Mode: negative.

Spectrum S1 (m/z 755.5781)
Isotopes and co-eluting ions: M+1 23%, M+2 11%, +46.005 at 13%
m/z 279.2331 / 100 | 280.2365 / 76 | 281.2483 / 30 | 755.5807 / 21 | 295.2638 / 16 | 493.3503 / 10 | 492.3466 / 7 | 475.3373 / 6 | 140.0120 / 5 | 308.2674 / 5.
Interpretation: Probably PE O-38:3, C43H82NO7P, as [M-H]-. What was isolated is the M+1 isotope of that ion. (p = 0.85). It comes off at 941 s. CE 30.

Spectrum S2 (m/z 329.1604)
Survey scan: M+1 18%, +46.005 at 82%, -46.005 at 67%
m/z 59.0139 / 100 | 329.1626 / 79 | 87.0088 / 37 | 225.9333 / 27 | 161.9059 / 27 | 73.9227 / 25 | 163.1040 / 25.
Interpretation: Tentative formulas, best first: C16H25O7- 0.58. Assuming C16H25O7-: main product ions: 87.0088 C3H3O3-, 59.0139 C2H3O2-. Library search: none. It comes off at 942 s. CE 30.

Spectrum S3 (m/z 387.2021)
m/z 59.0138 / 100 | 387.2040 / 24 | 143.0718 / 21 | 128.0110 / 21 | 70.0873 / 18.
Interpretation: Tentative composition C19H31O8-. (p = 0.85) The spectrum may be mixed. It comes off at 942 s. CE 30.
Peaks:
  m/z 59.0138 C2H3O2-
  m/z 128.0110 C5H4O4-•
  m/z 143.0718 C7H11O3-
  m/z 387.2040 precursor

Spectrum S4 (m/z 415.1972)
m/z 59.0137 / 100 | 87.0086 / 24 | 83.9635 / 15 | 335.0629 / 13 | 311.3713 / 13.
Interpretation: Composition C20H31O9-; not identified further. This scan alone may not settle the call. (p = 0.96) The spectrum may be mixed. It comes off at 942 s. CE 30.
Peaks:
  m/z 59.0137 C2H3O2-
  m/z 87.0086 C3H3O3-

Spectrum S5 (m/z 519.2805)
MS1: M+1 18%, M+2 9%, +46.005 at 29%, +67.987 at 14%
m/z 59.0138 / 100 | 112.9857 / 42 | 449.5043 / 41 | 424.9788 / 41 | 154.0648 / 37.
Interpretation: Tentative composition C25H43O11-. Another ion of the same compound would help confirm this. It comes off at 942 s. CE 30.

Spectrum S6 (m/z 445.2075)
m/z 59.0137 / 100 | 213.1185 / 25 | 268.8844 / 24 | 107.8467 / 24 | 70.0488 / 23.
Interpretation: Tentative composition C21H33O10-. Another ion of the same compound would help confirm this. (p = 0.88) The spectrum may be mixed. It comes off at 942 s. CE 30.
Peaks:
  m/z 59.0137 C2H3O2-

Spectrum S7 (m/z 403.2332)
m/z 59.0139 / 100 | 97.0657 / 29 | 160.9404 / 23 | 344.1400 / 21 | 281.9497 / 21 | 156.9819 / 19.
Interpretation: Tentative composition C20H35O8-. (p = 0.80) The spectrum may be mixed. It comes off at 942 s. CE 30.
Peaks:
  m/z 59.0139 C2H3O2-
  m/z 97.0657 C6H9O-

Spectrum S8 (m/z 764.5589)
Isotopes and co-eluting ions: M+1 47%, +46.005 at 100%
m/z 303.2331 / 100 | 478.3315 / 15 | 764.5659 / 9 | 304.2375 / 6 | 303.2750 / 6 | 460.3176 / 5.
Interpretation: Tentative composition C44H79NO7P-. It comes off at 943 s. CE 30.
Peaks:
  m/z 303.2331 C20H31O2-
  m/z 478.3315 C24H49NO6P-
  m/z 764.5659 precursor

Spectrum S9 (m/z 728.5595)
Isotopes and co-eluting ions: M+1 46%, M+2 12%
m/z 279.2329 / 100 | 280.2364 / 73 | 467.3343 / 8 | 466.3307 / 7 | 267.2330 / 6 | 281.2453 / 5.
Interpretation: Composition C41H79NO7P-; not identified further. This scan alone may not settle the call. (p = 0.98). It comes off at 943 s. CE 30.
Peaks:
  m/z 267.2330 C17H31O2-
  m/z 279.2329 C18H31O2-
  m/z 466.3307 C23H49NO6P-

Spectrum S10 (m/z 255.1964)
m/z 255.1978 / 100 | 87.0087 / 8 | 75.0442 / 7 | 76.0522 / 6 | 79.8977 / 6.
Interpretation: Tentative composition C15H27O3-. (p = 0.85) The spectrum may be mixed. It comes off at 943 s. CE 30.
Peaks:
  m/z 75.0442 C3H7O2-
  m/z 87.0087 C3H3O3-
  m/z 255.1978 precursor

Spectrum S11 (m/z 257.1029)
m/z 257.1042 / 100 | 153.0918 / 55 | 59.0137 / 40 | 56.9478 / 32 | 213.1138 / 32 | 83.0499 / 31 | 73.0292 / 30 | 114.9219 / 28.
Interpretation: Tentative composition C12H17O6-. (p = 0.78) The spectrum may be mixed. It comes off at 943 s. CE 30.
Structure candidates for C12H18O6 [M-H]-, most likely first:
  Hexylitaconic acid E, C=C(C(=O)O)C(CCCCCOC(C)=O)C(=O)O 0.16
  3-acetyloxy-4-hydroxy-6-oxodec-4-enoic acid, CCCCC(=O)C=C(O)C(CC(=O)O)OC(C)=O 0.03
  not listed 0.81
Peaks:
  m/z 59.0137 C2H3O2-
  m/z 73.0292 C3H5O2-
  m/z 83.0499 C5H7O-
  m/z 153.0918 C9H13O2-
  m/z 213.1138 C11H17O4-
  m/z 257.1042 precursor

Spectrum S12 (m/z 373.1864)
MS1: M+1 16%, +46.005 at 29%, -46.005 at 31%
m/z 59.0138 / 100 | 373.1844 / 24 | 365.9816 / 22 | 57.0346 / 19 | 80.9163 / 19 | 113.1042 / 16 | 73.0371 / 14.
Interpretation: Tentative composition C18H29O8-. (p = 0.66). It comes off at 943 s. CE 30.
Peaks:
  m/z 57.0346 C3H5O-
  m/z 59.0138 C2H3O2-
  m/z 373.1844 precursor

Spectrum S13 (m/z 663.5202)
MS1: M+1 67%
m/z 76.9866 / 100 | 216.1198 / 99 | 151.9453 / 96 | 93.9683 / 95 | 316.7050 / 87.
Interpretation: Likely inorganic or metal-containing ion. (p = 0.65). It comes off at 943 s. CE 30.

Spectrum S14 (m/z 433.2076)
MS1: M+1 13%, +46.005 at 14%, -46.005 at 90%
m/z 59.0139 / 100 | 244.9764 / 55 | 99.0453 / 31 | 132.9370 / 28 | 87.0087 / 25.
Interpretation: Tentative composition C20H33O10-. Another ion of the same compound would help confirm this. (p = 0.79). It comes off at 943 s. CE 30.
Peaks:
  m/z 59.0139 C2H3O2-
  m/z 87.0087 C3H3O3-
  m/z 99.0453 C5H7O2-

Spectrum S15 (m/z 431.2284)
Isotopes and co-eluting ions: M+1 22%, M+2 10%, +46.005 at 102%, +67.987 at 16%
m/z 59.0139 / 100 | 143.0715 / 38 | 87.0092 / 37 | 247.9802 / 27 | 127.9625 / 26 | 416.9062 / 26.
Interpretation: Tentative composition C21H35O9-. (p = 0.68). It comes off at 943 s. CE 30.
Peaks:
  m/z 59.0139 C2H3O2-
  m/z 87.0092 C3H3O3-
  m/z 143.0715 C7H11O3-

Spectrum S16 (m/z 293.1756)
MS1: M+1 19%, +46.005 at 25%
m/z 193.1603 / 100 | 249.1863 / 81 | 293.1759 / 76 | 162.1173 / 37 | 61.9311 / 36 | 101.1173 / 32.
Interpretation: C17H25O4-; most likely C17H26O4 as [M-H]-. No structure assigned. (p = 0.79). It comes off at 943 s. CE 30.
Peaks:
  m/z 193.1603 C13H21O-
  m/z 249.1863 C16H25O2-
  m/z 293.1759 precursor

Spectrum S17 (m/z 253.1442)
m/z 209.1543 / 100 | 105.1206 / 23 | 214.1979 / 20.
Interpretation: C14H21O4-; most likely C14H22O4 as [M-H]-. No structure assigned. (p = 0.84) The spectrum may be mixed. It comes off at 943 s. CE 30.
Structure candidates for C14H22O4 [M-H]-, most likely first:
  C=C1C(=O)OC(CCCCCCCC)C1C(=O)O 0.26
  4-methyl-2-octyl-5-oxo-2H-furan-3-carboxylic acid, CCCCCCCCC1OC(=O)C(C)=C1C(=O)O 0.03
  not listed 0.71
Peaks:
  m/z 209.1543 C13H21O2-

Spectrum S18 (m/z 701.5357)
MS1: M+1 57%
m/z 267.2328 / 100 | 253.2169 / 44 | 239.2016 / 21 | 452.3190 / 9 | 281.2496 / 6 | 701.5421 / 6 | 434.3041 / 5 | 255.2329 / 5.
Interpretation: Tentative composition C43H73O7-. This scan alone may not settle the call. (p = 0.77). It comes off at 944 s. CE 30.
Peaks:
  m/z 239.2016 C15H27O2-
  m/z 253.2169 C16H29O2-
  m/z 255.2329 C16H31O2-
  m/z 267.2328 C17H31O2-
  m/z 701.5421 precursor

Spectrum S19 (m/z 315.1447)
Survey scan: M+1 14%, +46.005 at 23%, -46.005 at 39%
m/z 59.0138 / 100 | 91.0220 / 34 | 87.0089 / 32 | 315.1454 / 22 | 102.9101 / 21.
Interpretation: Tentative composition C15H23O7-. This scan alone may not settle the call. (p = 0.90). It comes off at 944 s. CE 30.
Peaks:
  m/z 59.0138 C2H3O2-
  m/z 87.0089 C3H3O3-
  m/z 315.1454 precursor

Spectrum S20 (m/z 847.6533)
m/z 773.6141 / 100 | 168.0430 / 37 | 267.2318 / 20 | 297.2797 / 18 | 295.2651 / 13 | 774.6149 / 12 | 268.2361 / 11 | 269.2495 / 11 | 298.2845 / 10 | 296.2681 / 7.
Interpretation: Tentative composition C46H92N2O9P-. The spectrum may be mixed. It comes off at 944 s. CE 30.

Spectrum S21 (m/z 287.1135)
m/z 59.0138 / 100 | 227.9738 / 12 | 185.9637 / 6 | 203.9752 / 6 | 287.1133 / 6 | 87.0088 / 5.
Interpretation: Tentative composition C13H19O7-. (p = 0.56) The spectrum may be mixed. It comes off at 945 s. CE 30.
Peaks:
  m/z 59.0138 C2H3O2-
  m/z 87.0088 C3H3O3-
  m/z 287.1133 precursor

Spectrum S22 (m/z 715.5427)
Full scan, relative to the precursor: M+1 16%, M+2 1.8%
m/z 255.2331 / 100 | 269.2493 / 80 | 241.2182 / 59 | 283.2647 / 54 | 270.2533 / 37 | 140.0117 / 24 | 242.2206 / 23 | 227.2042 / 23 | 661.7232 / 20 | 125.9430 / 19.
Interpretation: Tentative composition C44H73O7-. What was isolated is the M+2 isotope of that ion. (p = 0.64). It comes off at 945 s. CE 30.

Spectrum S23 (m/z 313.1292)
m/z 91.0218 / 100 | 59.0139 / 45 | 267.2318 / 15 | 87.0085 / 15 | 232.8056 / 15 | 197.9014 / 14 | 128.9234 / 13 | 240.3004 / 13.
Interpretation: Composition C15H21O7-; not identified further. Another ion of the same compound would help confirm this. Some main peaks are unassigned, so the spectrum may be mixed. The spectrum may be mixed. It comes off at 945 s. CE 30.

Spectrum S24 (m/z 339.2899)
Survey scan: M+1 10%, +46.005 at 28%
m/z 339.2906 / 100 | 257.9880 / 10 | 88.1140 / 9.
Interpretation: Tentative composition C21H39O3-. This scan alone may not settle the call. It comes off at 945 s. CE 30.

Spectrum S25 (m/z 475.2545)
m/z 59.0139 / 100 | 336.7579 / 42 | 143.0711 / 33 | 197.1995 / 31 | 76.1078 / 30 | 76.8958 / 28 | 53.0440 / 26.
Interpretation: Composition C23H39O10-; not identified further. This scan alone may not settle the call. Some main peaks are unassigned, so the spectrum may be mixed. The spectrum may be mixed. It comes off at 945 s. CE 30.

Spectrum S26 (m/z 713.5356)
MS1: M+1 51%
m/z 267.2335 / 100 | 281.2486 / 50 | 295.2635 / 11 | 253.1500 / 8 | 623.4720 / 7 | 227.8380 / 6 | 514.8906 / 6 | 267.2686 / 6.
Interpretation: Tentative composition C44H73O7-. This scan alone may not settle the call. (p = 0.71). It comes off at 945 s. CE 30.
Peaks:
  m/z 267.2335 C17H31O2-
  m/z 267.2686 C18H35O-
  m/z 281.2486 C18H33O2-
  m/z 295.2635 C19H35O2-

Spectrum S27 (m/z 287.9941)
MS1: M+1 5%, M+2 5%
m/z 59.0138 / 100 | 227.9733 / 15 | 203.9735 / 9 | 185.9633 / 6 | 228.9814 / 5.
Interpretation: Losses from the precursor: C2H4O2 to 227.9733. Tentative formulas, best first: C6H11NO8PS- 0.27. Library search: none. It comes off at 946 s. CE 30.

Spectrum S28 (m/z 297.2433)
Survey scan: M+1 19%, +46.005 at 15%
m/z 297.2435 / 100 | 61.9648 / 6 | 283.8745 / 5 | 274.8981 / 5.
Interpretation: Tentative composition C18H33O3-. It comes off at 946 s. CE 30.

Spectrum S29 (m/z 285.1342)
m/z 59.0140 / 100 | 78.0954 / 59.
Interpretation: C14H21O6-; most likely C14H22O6 as [M-H]-. No structure assigned. This scan alone may not settle the call. (p = 0.70) The spectrum may be mixed. It comes off at 946 s. CE 30.
Peaks:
  m/z 59.0140 C2H3O2-

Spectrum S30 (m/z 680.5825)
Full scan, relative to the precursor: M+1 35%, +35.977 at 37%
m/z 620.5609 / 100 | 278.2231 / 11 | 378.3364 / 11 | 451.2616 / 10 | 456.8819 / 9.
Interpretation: Probably Cer 39:2;O3, C39H75NO4, as [M+CH3COO]-. (p = 0.72). It comes off at 946 s. CE 30.
Peaks:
  m/z 620.5609 C39H74NO4-

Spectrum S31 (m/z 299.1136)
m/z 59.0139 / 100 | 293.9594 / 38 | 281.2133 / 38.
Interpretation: Tentative composition C14H19O7-. This scan alone may not settle the call. (p = 0.88) The spectrum may be mixed. It comes off at 946 s. CE 30.
Peaks:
  m/z 59.0139 C2H3O2-

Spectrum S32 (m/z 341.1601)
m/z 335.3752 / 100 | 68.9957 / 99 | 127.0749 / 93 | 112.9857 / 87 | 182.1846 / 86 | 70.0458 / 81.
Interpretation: Tentative composition C17H25O7-. This scan alone may not settle the call. Some main peaks are unassigned, so the spectrum may be mixed. The spectrum may be mixed. It comes off at 946 s. CE 30.

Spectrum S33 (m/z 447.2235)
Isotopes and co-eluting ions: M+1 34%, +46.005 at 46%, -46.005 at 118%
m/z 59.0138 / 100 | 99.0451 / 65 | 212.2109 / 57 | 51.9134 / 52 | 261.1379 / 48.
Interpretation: Composition C21H35O10-; not identified further. This scan alone may not settle the call. (p = 0.95). It comes off at 946 s. CE 30.
Peaks:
  m/z 59.0138 C2H3O2-
  m/z 99.0451 C5H7O2-

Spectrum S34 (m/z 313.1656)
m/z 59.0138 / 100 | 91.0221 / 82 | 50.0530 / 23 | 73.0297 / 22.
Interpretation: Tentative composition C16H25O6-. This scan alone may not settle the call. (p = 0.83) The spectrum may be mixed. It comes off at 946 s. CE 30.
Peaks:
  m/z 59.0138 C2H3O2-
  m/z 73.0297 C3H5O2-

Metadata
Species: Caenorhabditis elegans
Mass spectrometer: Thermo Orbitrap ID-X Tribrid
Preparation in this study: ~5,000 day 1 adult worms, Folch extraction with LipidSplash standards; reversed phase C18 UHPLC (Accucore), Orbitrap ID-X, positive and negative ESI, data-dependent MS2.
Run details: method: negative mode lipidomics, C18; medium: NGM plates with OP50, 51 mM NaCl; material: whole worms (day 1 adults); genotype: wild type; time: day 1 adult
Data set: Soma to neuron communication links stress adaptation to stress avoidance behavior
